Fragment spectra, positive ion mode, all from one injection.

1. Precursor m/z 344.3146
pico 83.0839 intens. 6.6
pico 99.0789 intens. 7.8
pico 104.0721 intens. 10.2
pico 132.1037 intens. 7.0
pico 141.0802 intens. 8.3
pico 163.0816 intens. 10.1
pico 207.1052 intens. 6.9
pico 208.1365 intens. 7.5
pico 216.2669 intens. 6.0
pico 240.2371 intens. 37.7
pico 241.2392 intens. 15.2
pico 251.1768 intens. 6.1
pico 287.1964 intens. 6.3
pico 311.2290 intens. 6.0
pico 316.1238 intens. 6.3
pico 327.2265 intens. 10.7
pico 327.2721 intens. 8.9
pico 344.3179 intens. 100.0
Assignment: Tentative composition C20H42NO3+. Observed at 5.0 min.

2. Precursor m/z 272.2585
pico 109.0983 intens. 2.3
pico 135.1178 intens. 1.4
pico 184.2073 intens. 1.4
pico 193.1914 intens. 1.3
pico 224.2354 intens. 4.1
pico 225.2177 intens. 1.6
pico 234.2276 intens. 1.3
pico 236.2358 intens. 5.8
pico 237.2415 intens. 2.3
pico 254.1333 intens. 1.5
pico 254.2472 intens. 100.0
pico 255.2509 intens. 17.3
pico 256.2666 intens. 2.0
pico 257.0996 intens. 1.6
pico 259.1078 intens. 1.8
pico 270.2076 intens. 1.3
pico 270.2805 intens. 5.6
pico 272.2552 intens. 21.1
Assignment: Ion C16H34NO2+, likely [M+H]+ of C16H33NO2; structure open. A better scan would help confirm this. Observed at 5.0 min.
Assigned peaks: 224.2354: C15H30N+ loss of CH4O2; 236.2358: C16H30N+ loss of 2 H2O; 254.2472: C16H32NO+ loss of H2O; 272.2552: C16H34NO2+ (precursor)

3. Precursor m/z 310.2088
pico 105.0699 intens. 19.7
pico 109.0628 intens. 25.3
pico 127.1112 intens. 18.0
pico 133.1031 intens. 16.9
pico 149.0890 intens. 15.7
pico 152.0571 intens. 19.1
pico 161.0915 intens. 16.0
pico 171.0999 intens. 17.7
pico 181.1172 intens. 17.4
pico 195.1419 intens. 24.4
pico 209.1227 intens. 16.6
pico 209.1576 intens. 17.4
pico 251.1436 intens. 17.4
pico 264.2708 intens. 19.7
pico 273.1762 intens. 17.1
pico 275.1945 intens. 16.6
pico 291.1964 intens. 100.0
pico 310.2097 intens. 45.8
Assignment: Tentative composition C18H29O4+. The selected precursor is its M+1 isotope peak. Observed at 5.2 min.

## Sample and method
Source: Homo sapiens
Mass spectrometer: maXis
Preparation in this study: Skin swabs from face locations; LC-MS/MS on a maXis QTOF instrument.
Treatment: Colgate facial cleanser
Time: day 14, 24 hours after use
Material: facial skin swab
Dataset: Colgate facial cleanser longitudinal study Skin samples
